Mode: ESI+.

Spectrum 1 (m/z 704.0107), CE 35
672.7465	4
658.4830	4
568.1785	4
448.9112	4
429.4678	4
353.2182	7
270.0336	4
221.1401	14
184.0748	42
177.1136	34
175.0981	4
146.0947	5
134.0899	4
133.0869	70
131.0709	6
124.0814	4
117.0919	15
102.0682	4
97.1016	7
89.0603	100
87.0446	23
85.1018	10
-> Small ions: 97.1016 C7H13+, 89.0603 C4H9O2+, 87.0446 C4H7O2+, 85.1018 C6H13+. Commonly read as 89.0603 (polyethylene glycol unit), though other structures fit. The spectrum may be mixed. tR 413 s.

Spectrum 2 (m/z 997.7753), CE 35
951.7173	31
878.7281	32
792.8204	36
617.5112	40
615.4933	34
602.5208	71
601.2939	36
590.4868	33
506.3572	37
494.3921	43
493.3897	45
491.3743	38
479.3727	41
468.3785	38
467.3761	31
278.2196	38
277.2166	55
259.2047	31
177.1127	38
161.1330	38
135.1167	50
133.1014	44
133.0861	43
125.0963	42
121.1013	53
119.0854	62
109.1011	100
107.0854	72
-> Small ions: 161.1330 C12H17+, 125.0963 C8H13O+, 119.0854 C9H11+, 109.1011 C8H13+, 107.0854 C8H11+. tR 413 s.

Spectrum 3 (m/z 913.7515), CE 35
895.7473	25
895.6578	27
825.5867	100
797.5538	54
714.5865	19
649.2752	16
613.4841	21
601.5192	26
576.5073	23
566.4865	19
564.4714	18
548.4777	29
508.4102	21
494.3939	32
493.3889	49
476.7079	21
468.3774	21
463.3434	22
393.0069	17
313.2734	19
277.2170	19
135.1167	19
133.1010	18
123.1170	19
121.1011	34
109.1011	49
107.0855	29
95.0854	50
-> Small ions: 123.1170 C9H15+, 109.1011 C8H13+, 107.0855 C8H11+, 95.0854 C7H11+. tR 413 s.

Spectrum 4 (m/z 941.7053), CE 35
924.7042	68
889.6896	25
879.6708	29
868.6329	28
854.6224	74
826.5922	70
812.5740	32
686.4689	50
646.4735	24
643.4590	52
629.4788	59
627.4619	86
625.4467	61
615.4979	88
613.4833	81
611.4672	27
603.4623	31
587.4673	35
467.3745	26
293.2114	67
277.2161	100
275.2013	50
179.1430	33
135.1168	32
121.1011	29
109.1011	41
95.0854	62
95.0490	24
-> Small ions: 109.1011 C8H13+, 95.0854 C7H11+, 95.0490 C6H7O+. tR 414 s.

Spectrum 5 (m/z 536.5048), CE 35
518.4941	17	C34H64NO2+ (loss of H2O)
500.4838	4
415.0379	3
344.9772	4
299.0621	20
280.2638	11	C18H34NO+
262.2532	100	C18H32N+
250.2532	8	C17H32N+
167.0556	7
82.0651	3
-> Tentatively the lipid Cer 34:2;O2 (C34H65NO3, [M+H]+). tR 414 s.

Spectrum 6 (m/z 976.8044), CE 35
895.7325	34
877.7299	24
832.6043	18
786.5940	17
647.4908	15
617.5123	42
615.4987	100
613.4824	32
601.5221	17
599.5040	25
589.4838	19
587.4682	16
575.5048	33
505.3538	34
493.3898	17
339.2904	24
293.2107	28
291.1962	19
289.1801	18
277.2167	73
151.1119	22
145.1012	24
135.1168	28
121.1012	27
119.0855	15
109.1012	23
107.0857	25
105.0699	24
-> Small ions: 151.1119 C10H15O+, 145.1012 C11H13+, 119.0855 C9H11+, 109.1012 C8H13+, 107.0857 C8H11+, 105.0699 C8H9+. The spectrum may be mixed. tR 415 s.

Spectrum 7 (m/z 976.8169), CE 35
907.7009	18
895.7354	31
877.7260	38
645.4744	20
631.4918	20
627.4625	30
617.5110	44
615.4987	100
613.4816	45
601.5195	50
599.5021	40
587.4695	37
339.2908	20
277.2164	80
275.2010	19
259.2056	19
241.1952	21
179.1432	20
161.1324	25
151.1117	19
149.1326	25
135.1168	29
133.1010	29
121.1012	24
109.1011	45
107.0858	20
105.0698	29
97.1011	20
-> Small ions: 161.1324 C12H17+, 151.1117 C10H15O+, 149.1326 C11H17+, 109.1011 C8H13+, 107.0858 C8H11+, 105.0698 C8H9+, 97.1011 C7H13+. The spectrum may be mixed. tR 416 s.

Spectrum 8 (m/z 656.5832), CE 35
639.5046	28
621.5458	4	C39H73O5+ (loss of H2O + NH3)
603.5352	33	C39H71O4+ (loss of 2 H2O + NH3)
531.4032	4
521.4579	6
415.2547	9
411.4368	5
393.8235	4
341.3060	35	C21H41O3+
339.2906	27	C21H39O3+
337.2742	18	C21H37O3+
313.3111	8	C20H41O2+
313.2738	5	C19H37O3+
225.2566	4	C16H33+
221.1390	9
177.1125	27
133.0860	63
131.0701	5	C6H11O3+
117.0910	7	C6H13O2+
109.1012	12	C8H13+
97.1011	8	C7H13+
95.0855	14	C7H11+
89.0597	100
87.0440	19	C4H7O2+
85.1012	20	C6H13+
83.0855	7	C6H11+
81.0699	7	C6H9+
80.0544	8
-> C39H78NO6+; most likely C39H74O6 as [M+NH4]+. No structure assigned. The spectrum may be mixed. tR 416 s.

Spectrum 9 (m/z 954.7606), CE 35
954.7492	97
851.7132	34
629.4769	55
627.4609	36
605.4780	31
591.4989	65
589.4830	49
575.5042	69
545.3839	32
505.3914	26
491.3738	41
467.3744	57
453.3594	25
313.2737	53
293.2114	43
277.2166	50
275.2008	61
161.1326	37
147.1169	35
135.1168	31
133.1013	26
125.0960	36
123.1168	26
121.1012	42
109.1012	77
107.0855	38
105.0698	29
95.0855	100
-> Small ions: 161.1326 C12H17+, 147.1169 C11H15+, 125.0960 C8H13O+, 123.1168 C9H15+, 109.1012 C8H13+, 107.0855 C8H11+, 105.0698 C8H9+, 95.0855 C7H11+. tR 416 s.

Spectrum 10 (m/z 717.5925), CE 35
717.5976	3	C40H82N2O6P+ (precursor)
184.0749	100	C12H10NO+
125.0008	7
86.0970	10	C5H12N+
-> Tentatively the lipid SM 35:1;O2 (C40H82N2O6P, [M]+). tR 416 s.

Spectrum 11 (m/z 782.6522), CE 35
747.6115	3
575.5045	35	C37H67O4+
491.3745	69
467.3741	100	C28H51O5+
313.2738	5	C19H37O3+
263.2372	9	C18H31O+
245.2266	5	C18H29+
229.1435	6	C12H21O4+
173.1171	6	C9H17O3+
155.1066	3
121.1010	3
109.1010	18	C8H13+
95.0854	9	C7H11+
-> Tentative composition C46H88NO8+. tR 417 s.

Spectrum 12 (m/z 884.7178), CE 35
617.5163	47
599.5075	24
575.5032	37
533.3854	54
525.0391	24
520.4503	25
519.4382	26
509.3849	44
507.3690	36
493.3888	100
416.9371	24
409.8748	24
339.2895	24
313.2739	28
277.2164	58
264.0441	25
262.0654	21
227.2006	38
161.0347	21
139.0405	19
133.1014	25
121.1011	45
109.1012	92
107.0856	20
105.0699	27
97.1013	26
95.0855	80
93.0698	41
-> Small ions: 109.1012 C8H13+, 107.0856 C8H11+, 105.0699 C8H9+, 97.1013 C7H13+, 95.0855 C7H11+, 93.0698 C7H9+. tR 417 s.

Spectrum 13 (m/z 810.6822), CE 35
775.6059	9
757.6334	8	C48H85O6+ (loss of 2 H2O + NH3)
617.5152	21
605.5164	11
603.5304	14
601.5167	7
575.5040	55	C37H67O4+
571.6343	7
523.3612	8
511.3651	10
497.3853	15	C29H53O6+
495.4024	12	C30H55O5+
494.3936	18
493.3871	14	C30H53O5+
491.3748	86
491.3372	11
479.3727	11	C29H51O5+
467.3744	100	C28H51O5+
313.2742	17	C19H37O3+
263.2372	12	C18H31O+
229.1431	12	C12H21O4+
227.1271	7	C12H19O4+
218.2054	7
184.0738	14	C9H12O4+•
135.1169	12
121.1013	11
109.1012	23	C8H13+
95.0855	24	C7H11+
-> Tentative composition C48H92NO8+. tR 417 s.

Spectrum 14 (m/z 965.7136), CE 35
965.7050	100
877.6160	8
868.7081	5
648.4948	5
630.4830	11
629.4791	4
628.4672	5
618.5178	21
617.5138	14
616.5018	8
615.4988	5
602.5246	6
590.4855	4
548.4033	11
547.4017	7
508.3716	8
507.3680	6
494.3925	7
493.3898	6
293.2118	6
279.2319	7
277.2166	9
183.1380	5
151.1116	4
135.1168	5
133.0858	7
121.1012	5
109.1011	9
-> Small ions: 151.1116 C10H15O+, 109.1011 C8H13+. The spectrum may be mixed. tR 418 s.

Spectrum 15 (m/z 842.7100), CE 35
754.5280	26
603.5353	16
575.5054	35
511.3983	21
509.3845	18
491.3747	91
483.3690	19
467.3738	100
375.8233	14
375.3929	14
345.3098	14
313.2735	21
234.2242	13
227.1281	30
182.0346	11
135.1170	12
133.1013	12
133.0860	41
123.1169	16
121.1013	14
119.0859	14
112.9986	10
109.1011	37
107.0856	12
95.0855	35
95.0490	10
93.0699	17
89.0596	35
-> Small ions: 123.1169 C9H15+, 119.0859 C9H11+, 109.1011 C8H13+, 107.0856 C8H11+, 95.0855 C7H11+, 95.0490 C6H7O+, 93.0699 C7H9+, 89.0596 C4H9O2+. Commonly read as 89.0596 (polyethylene glycol unit), though other structures fit. tR 419 s.

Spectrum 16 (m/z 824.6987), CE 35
771.6169	18
617.5145	13
601.5199	35
591.4982	9	C37H67O5+
575.5050	15	C37H67O4+
533.3851	10
517.3900	33
511.3970	9	C30H55O6+
509.3846	14	C30H53O6+
507.3674	15
505.3530	21
493.3899	100	C30H53O5+
491.3750	31
313.2742	7	C19H37O3+
263.2372	8	C18H31O+
255.1592	8	C14H23O4+
253.1438	8	C14H21O4+
245.2267	9	C18H29+
229.1438	7	C12H21O4+
227.1276	12	C12H19O4+
135.1167	14
125.0959	11	C8H13O+
121.1011	7
109.1010	21	C8H13+
107.0853	7	C8H11+
97.1011	7	C7H13+
95.0854	16	C7H11+
93.0697	10	C7H9+
-> Tentative composition C49H94NO8+. This spectrum alone may not be enough to confirm it. tR 420 s.

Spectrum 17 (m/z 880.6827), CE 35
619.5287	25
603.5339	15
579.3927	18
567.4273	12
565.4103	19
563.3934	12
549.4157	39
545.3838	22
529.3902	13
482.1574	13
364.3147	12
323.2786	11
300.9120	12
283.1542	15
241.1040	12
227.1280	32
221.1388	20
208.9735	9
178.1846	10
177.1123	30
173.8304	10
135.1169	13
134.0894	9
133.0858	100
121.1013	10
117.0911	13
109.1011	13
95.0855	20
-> Small ions: 117.0911 C6H13O2+, 109.1011 C8H13+, 95.0855 C7H11+. The spectrum may be mixed. tR 421 s.

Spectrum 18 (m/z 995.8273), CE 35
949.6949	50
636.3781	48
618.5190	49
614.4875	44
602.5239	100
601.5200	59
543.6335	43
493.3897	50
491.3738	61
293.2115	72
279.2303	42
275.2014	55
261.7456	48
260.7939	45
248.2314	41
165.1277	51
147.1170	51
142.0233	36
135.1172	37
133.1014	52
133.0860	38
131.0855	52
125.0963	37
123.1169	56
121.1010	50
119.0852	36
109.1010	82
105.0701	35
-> Small ions: 165.1277 C11H17O+, 147.1170 C11H15+, 131.0855 C10H11+, 125.0963 C8H13O+, 123.1169 C9H15+, 119.0852 C9H11+, 109.1010 C8H13+, 105.0701 C8H9+. tR 422 s.

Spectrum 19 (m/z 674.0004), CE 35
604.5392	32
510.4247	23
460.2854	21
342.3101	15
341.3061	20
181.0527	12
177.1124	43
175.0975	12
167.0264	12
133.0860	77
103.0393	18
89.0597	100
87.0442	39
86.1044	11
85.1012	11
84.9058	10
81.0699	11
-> Small ions: 103.0393 C4H7O3+, 89.0597 C4H9O2+, 87.0442 C4H7O2+, 85.1012 C6H13+, 81.0699 C6H9+. Commonly read as 89.0597 (polyethylene glycol unit), though other structures fit. tR 422 s.

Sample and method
Sample origin: Homo sapiens
Acquired on: Obitrap ID-X Tribrid
Study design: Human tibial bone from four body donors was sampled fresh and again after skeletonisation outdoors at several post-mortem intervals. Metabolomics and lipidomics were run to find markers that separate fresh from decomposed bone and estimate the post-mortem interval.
Time: 2-10 days (fresh, pre-placement)
Method: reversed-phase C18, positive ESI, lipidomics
Clinical group: deceased body donor
Material: tibial bone
Decomposition stage: Fresh
Dataset: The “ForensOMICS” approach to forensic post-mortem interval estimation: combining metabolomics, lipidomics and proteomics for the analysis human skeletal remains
